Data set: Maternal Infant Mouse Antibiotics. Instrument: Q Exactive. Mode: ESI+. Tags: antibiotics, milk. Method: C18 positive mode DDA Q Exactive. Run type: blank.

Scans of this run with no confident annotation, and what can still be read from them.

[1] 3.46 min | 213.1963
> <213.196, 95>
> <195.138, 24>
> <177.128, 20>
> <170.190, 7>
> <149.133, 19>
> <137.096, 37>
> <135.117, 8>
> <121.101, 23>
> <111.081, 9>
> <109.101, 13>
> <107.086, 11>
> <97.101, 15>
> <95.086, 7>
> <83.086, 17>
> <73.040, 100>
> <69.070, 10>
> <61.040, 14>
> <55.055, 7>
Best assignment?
Ion C12H25N2O+, likely [M+H]+ of C12H24N2O; structure open. (p = 0.84).
Annotated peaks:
  55.055 = C4H7+
  69.070 = C5H9+
  73.040 = C2H5N2O+
  83.086 = C6H11+
  95.086 = C7H11+
  97.101 = C7H13+
  107.086 = C8H11+
  109.101 = C8H13+
  111.081 = C7H11O+
  121.101 = C9H13+ (loss of C3H12N2O)
  135.117 = C10H15+ (loss of C2H10N2O)
  149.133 = C11H17+ (loss of CH8N2O)
  170.190 = C11H24N+ (loss of HNCO)
  213.196 = precursor

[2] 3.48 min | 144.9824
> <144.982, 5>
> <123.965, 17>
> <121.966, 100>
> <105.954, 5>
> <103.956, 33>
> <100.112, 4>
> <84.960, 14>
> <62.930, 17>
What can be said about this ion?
Likely inorganic or metal-containing ion. (p = 0.80)

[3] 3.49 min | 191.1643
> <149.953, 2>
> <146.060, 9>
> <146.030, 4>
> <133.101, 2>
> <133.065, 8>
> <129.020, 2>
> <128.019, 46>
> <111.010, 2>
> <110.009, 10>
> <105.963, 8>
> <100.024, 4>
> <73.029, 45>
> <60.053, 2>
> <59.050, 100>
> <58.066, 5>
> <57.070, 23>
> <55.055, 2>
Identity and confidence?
Ion C10H23O3+, likely [M+H]+ of C10H22O3; structure open. Class: Organooxygen compounds. (p = 0.86).
Annotated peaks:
  57.070 = C4H9+
  59.050 = C3H7O+
  73.029 = C3H5O2+

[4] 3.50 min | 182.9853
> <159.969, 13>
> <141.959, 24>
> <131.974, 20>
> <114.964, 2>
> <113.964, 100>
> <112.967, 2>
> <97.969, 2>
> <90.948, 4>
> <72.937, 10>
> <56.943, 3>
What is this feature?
Likely inorganic or metal-containing ion. (p = 0.80)

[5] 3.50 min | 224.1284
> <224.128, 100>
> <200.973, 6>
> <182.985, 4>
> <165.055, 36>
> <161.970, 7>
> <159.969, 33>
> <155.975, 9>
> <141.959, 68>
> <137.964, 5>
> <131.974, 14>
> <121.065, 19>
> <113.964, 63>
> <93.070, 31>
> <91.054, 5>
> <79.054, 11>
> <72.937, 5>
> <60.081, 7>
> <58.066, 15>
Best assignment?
Composition C12H18NO3+; not identified further. A better scan would help confirm this.

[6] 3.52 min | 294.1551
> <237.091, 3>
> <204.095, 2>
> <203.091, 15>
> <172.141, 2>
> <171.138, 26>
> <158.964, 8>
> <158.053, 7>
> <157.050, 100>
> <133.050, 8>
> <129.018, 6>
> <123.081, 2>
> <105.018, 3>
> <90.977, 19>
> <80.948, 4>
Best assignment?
[M+NH4]+ of C12H20O7, probably Triethyl citrate, CCOC(=O)CC(O)(CC(=O)OCC)C(=O)OCC. (p = 0.87).
Chance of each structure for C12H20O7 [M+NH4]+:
  Triethyl citrate, CCOC(=O)CC(O)(CC(=O)OCC)C(=O)OCC 0.87
  other 0.13
Annotated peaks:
  129.018 = C5H5O4+
  133.050 = C5H9O4+
  157.050 = C7H9O4+
  171.138 = C10H19O2+
  203.091 = C9H15O5+ (loss of C3H9NO2)

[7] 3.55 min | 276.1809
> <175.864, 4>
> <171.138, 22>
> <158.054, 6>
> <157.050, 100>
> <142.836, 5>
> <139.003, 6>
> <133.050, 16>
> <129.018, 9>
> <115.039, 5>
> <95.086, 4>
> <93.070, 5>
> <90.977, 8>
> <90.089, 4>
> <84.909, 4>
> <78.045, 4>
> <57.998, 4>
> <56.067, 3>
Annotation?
Ion formula probably C13H26NO5+. A better scan would help confirm this. Much of the strong signal is not assigned to this ion.

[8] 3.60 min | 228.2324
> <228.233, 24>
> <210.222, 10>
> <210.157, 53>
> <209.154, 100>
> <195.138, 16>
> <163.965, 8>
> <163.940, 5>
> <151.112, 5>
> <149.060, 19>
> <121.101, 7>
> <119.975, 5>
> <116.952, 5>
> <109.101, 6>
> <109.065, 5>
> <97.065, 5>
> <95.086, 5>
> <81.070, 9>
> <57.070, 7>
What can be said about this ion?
Ion formula probably C14H30NO+. Much of the strong signal is not assigned to this ion.

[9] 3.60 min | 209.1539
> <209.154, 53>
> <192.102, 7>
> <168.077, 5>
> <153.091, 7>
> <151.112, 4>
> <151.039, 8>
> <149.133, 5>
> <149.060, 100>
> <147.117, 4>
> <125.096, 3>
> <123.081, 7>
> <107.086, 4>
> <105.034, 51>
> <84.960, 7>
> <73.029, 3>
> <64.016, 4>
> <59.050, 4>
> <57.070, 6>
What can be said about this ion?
Ion formula probably C13H21O2+.

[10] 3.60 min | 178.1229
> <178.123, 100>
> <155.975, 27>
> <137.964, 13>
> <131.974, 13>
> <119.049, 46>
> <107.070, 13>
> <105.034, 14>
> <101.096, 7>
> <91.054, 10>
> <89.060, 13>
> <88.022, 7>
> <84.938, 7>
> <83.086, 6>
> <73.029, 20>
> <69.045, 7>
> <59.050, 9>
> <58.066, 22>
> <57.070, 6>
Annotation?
Ion C11H16NO+, likely [M+H]+ of C11H15NO; structure open.

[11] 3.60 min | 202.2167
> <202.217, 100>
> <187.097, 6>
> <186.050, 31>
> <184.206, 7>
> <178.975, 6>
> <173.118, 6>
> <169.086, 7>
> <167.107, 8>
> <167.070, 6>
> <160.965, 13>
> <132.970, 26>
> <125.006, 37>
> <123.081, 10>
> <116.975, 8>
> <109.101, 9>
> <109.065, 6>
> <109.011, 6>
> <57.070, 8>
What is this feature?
Ion formula probably C12H28NO+.

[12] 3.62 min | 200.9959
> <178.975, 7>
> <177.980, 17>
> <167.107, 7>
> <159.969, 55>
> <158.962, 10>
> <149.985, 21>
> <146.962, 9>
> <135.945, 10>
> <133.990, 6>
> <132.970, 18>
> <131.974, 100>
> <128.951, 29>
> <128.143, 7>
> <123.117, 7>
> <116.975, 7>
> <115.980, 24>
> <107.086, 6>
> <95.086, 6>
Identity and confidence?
Likely inorganic or metal-containing ion. (p = 0.80)

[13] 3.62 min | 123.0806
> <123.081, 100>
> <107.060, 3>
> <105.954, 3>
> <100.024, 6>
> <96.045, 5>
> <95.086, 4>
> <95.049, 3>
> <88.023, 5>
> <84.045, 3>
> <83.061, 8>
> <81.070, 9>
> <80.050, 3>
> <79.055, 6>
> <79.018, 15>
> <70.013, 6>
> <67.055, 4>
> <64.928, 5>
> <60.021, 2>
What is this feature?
Ion formula probably C8H11O+.

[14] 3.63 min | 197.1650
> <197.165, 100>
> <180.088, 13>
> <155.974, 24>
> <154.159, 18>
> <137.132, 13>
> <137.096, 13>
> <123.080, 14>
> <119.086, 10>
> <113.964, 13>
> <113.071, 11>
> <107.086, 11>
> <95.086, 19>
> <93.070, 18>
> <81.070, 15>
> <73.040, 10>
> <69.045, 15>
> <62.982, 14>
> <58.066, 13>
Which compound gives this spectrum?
Ion formula probably C11H21N2O+. (p = 0.52).
Annotated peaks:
  58.066 = C3H8N+
  69.045 = C3H5N2+
  73.040 = C2H5N2O+
  81.070 = C6H9+
  93.070 = C7H9+
  95.086 = C7H11+
  107.086 = C8H11+ (loss of C3H10N2O)
  113.071 = C5H9N2O+ (loss of C6H12)
  119.086 = C9H11+ (loss of C2H10N2O)
  123.080 = C8H11O+ (loss of C3H10N2)
  137.096 = C9H13O+ (loss of C2H8N2)
  137.132 = C10H17+ (loss of CH4N2O)
  154.159 = C10H20N+ (loss of HNCO)
  197.165 = precursor

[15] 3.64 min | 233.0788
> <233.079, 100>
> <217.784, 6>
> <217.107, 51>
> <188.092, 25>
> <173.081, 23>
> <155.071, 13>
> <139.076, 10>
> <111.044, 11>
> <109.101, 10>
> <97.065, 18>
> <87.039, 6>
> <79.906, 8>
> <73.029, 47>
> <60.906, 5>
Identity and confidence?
By mass alone: 109.101 C8H13+, 73.029 C3H5O2+. No confident formula. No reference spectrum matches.

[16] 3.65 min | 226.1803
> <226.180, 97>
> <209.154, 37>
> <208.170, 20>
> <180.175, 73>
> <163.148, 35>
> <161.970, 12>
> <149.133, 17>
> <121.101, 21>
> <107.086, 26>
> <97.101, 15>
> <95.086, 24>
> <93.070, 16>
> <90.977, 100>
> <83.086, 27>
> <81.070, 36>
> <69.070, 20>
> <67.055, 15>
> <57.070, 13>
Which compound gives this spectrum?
Composition C13H24NO2+; not identified further. (p = 0.98).
Annotated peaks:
  57.070 = C4H9+
  67.055 = C5H7+
  69.070 = C5H9+
  81.070 = C6H9+
  83.086 = C6H11+
  93.070 = C7H9+
  95.086 = C7H11+
  97.101 = C7H13+
  107.086 = C8H11+
  121.101 = C9H13+
  149.133 = C11H17+ (loss of C2H7NO2)
  163.148 = C12H19+ (loss of CH5NO2)
  180.175 = C12H22N+ (loss of CH2O2)
  208.170 = C13H22NO+ (loss of H2O)
  209.154 = C13H21O2+ (loss of NH3)
  226.180 = precursor

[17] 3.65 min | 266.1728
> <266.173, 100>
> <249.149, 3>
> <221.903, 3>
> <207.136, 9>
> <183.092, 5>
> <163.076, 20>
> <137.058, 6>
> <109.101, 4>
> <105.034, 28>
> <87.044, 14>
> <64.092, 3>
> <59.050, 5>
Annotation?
By mass alone: 109.101 C8H13+, 87.044 C4H7O2+, 59.050 C3H7O+. No confident formula. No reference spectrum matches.

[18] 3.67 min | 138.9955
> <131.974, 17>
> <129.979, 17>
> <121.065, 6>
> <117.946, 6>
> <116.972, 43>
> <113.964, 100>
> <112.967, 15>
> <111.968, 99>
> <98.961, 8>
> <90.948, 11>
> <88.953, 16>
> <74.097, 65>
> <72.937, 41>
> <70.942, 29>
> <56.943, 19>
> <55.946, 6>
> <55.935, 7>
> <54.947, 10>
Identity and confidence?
Likely inorganic or metal-containing ion. (p = 0.80)

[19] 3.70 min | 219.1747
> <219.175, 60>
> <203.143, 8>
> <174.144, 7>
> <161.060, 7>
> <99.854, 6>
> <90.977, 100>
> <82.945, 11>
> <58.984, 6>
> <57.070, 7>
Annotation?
Ion formula probably C15H23O+. Much of the strong signal is not assigned to this ion.

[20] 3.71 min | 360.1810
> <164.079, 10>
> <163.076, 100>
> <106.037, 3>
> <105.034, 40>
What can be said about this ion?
Tentatively Di(propylene glycol) dibenzoate, CC(COCC(C)OC(=O)c1ccccc1)OC(=O)c1ccccc1 (C20H22O5, [M+NH4]+). (p = 0.63).
Chance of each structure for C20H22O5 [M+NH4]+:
  Di(propylene glycol) dibenzoate, CC(COCC(C)OC(=O)c1ccccc1)OC(=O)c1ccccc1 0.63
  2-(2-benzoyloxypropoxy)propyl benzoate, CC(COC(=O)c1ccccc1)OCC(C)OC(=O)c1ccccc1 0.14
  2-(1-benzoyloxypropan-2-yloxy)propyl benzoate, CC(COC(=O)c1ccccc1)OC(C)COC(=O)c1ccccc1 0.06
  3-(3-benzoyloxypropoxy)propyl benzoate, O=C(OCCCOCCCOC(=O)c1ccccc1)c1ccccc1 0.04
  other 0.13
Annotated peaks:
  105.034 = C7H5O+
  163.076 = C10H11O2+

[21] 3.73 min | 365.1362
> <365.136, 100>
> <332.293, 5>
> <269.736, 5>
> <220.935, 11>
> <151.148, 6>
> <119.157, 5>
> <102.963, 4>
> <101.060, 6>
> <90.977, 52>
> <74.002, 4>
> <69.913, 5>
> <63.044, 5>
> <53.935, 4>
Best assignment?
Composition C20H22NaO5+; not identified further. This ion alone may not settle the call.

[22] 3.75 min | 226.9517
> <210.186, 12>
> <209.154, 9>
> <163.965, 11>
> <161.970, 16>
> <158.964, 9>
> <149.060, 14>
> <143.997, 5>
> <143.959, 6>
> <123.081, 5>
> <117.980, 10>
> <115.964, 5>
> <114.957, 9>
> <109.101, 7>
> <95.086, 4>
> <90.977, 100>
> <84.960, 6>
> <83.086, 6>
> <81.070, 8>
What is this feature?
Reads as salt cluster ion (C3HO4F3Na3+). A better scan would help confirm this. (p = 0.93)

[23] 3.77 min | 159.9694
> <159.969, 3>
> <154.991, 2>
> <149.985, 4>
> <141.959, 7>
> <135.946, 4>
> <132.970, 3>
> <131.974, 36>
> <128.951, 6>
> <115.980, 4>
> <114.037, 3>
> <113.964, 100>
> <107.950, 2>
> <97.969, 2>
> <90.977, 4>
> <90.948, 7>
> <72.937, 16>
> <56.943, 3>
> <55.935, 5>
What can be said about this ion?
Likely inorganic or metal-containing ion. (p = 0.80)

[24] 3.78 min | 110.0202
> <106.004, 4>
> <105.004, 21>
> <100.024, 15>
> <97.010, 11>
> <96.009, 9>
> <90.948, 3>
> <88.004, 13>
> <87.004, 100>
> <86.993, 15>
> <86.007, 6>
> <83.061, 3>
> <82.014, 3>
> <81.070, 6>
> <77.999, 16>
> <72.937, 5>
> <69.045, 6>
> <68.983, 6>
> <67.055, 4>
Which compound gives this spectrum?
Reads as magnesium adduct ion (MgC2H4N3O+). (p = 0.65)

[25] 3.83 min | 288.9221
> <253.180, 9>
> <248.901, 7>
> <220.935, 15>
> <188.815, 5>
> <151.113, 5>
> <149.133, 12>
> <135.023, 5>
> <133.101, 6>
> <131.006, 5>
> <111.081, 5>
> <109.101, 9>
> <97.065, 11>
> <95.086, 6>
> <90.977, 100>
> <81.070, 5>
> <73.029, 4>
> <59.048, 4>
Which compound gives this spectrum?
Likely inorganic or metal-containing ion. A better scan would help confirm this. (p = 0.78)
